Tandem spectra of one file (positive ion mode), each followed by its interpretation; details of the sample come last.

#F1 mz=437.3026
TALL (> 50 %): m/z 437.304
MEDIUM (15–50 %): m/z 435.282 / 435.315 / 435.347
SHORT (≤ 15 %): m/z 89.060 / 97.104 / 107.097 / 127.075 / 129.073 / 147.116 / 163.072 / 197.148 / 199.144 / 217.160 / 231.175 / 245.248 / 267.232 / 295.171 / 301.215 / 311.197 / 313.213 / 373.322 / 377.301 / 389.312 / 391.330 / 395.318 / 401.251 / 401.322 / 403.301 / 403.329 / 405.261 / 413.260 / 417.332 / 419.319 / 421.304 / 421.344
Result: Best ion formula, uncertain: C27H42NaO3+. RT = 417 s

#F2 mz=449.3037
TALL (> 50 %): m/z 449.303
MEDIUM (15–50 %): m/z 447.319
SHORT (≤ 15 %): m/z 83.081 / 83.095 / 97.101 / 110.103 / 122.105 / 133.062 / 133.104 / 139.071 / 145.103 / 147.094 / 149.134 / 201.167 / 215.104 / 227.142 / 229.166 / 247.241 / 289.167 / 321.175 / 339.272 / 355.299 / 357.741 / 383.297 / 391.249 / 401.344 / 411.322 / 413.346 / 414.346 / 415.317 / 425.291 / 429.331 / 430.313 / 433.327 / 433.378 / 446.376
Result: Best ion formula, uncertain: C28H42NaO3+. This ion alone may not settle the call. RT = 417 s

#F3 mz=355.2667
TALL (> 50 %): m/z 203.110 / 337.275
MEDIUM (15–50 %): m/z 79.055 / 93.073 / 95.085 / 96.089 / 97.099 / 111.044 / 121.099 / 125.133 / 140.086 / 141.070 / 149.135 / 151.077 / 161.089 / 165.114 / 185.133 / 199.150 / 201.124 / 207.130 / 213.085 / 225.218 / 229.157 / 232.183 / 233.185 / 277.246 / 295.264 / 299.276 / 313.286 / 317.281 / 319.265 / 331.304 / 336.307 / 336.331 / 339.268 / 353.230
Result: Low-mass fragments fit 141.070 C11H9+, 125.133 C9H17+, 95.085 C7H11+. RT = 412 s

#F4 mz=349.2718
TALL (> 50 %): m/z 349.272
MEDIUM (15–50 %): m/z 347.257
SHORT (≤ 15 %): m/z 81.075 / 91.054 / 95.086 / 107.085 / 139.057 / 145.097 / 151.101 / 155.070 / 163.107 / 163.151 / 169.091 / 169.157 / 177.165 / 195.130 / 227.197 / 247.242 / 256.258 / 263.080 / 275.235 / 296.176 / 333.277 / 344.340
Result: Composition C20H38NaO3+; not identified further. This ion alone may not settle the call. RT = 416 s

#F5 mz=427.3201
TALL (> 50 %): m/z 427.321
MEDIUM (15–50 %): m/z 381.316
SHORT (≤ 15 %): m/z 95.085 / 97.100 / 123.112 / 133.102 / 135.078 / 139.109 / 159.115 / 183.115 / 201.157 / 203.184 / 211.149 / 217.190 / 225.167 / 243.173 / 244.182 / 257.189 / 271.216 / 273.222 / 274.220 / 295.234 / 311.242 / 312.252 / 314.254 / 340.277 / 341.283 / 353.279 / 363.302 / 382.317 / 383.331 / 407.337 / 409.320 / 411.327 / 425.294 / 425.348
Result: Composition C28H43O3+; not identified further. RT = 419 s

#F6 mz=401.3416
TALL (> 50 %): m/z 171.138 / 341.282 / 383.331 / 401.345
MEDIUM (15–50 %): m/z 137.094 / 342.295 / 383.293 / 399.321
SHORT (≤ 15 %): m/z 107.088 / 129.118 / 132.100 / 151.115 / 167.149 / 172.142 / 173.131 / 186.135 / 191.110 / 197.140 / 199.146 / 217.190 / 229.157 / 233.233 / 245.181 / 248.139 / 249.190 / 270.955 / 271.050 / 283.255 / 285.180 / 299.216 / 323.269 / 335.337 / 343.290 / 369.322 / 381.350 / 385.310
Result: Mass differences fit H2O to 383.331. Low-mass fragments fit 173.131 C13H17+. RT = 429 s

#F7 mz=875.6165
TALL (> 50 %): m/z 449.303
MEDIUM (15–50 %): m/z 450.307
SHORT (≤ 15 %): m/z 405.298 / 407.303 / 419.317 / 433.330 / 445.328 [C26H46NaO4+] / 447.341 / 451.307 / 461.315 / 467.312 / 493.349 / 873.531
Result: Best ion formula, uncertain: C56H84NaO6+. This scan alone may not settle the call. (p = 0.81). RT = 419 s

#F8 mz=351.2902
TALL (> 50 %): m/z 333.279 [C22H37O2+ loss of H2O]
MEDIUM (15–50 %): m/z 334.286 [C22H38O2+•]
SHORT (≤ 15 %): m/z 81.072 / 85.101 [C6H13+] / 97.100 [C7H13+] / 105.069 [C8H9+] / 109.087 / 111.114 / 112.046 / 121.099 / 123.111 / 124.085 / 133.018 / 133.103 / 139.157 / 149.098 / 159.126 / 161.136 / 169.162 / 172.128 / 175.145 / 189.169 / 202.107 / 232.131 / 235.169 [C15H23O2+] / 248.247 / 254.220 / 280.256 / 305.295 / 307.297 / 317.284 / 331.269 / 337.321 / 349.189 / 349.267 / 351.287 [C22H39O3+ (precursor)]
Result: Ion C22H39O3+, likely [M+H]+ of C22H38O3; structure open. (p = 0.72). RT = 426 s

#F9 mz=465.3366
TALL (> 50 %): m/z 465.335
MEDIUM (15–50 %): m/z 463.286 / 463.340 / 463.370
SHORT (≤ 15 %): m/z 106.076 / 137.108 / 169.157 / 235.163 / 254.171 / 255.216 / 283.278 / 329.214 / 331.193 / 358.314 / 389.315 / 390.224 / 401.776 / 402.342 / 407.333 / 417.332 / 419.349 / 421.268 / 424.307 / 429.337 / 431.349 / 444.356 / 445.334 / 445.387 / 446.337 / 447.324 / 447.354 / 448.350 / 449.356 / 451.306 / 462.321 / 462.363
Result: Mass differences fit H2O to 447.324, H2S to 431.349, CH4S to 417.332. Low-mass fragments fit 137.108 C8H13N2+. RT = 415 s

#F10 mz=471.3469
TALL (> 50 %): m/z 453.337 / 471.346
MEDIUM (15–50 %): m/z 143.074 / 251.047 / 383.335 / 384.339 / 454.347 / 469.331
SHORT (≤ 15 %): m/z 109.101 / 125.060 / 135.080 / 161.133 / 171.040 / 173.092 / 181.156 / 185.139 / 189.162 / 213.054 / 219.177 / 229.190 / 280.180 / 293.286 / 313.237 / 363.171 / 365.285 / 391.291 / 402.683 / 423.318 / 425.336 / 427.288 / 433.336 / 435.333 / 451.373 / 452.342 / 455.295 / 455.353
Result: Ion C30H47O4+, likely [M+H]+ of C30H46O4; structure open. RT = 414 s

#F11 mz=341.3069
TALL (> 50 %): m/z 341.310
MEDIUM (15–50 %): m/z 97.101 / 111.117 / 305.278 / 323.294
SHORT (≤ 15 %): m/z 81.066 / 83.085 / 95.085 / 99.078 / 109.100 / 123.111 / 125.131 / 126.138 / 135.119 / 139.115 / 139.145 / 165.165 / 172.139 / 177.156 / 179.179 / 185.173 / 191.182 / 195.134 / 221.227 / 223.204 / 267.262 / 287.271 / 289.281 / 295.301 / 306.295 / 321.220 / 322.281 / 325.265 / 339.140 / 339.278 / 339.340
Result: Mass differences fit CH2O2 to 295.301. Low-mass fragments fit 111.117 C8H15+, 97.101 C7H13+, 95.085 C7H11+, 83.085 C6H11+. RT = 433 s

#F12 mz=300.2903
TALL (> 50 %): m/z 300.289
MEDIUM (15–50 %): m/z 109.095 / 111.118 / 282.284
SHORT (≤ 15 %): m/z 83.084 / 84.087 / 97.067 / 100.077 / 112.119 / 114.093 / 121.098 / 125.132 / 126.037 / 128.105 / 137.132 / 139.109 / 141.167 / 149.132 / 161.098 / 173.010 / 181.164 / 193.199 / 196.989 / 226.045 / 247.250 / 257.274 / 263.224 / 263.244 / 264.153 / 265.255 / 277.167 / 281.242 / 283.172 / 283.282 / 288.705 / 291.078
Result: Best ion formula, uncertain: C18H38NO2+. RT = 421 s

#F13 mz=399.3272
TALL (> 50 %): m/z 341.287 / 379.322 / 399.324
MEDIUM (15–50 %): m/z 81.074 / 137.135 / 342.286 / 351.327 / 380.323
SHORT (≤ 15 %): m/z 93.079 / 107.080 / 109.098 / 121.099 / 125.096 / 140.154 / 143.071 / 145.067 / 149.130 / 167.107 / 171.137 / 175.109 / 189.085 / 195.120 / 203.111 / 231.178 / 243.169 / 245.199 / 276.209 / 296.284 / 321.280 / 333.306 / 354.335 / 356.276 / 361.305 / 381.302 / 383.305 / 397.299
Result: Mass differences fit HF to 379.322, C6H6 to 321.280. Low-mass fragments fit 167.107 C10H15O2+, 125.096 C8H13O+. RT = 430 s

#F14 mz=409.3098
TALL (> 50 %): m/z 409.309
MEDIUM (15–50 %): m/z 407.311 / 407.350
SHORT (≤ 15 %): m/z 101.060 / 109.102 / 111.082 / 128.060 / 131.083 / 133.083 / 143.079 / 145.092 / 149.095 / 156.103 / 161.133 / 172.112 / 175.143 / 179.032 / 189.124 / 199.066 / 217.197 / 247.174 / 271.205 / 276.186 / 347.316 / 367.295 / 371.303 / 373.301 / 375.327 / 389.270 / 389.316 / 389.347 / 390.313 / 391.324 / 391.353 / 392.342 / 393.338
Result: Low-mass fragments fit 172.112 C12H14N+, 101.060 C5H9O2+. RT = 428 s

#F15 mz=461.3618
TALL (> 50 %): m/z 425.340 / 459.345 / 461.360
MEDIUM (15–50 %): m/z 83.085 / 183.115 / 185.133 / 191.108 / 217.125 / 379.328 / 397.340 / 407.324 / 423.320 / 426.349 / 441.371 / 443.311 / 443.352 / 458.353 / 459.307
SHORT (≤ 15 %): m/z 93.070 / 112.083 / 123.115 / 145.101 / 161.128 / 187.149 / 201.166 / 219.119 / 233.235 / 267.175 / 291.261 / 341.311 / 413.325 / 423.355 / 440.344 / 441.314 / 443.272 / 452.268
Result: Composition C29H49O4+; not identified further. RT = 421 s
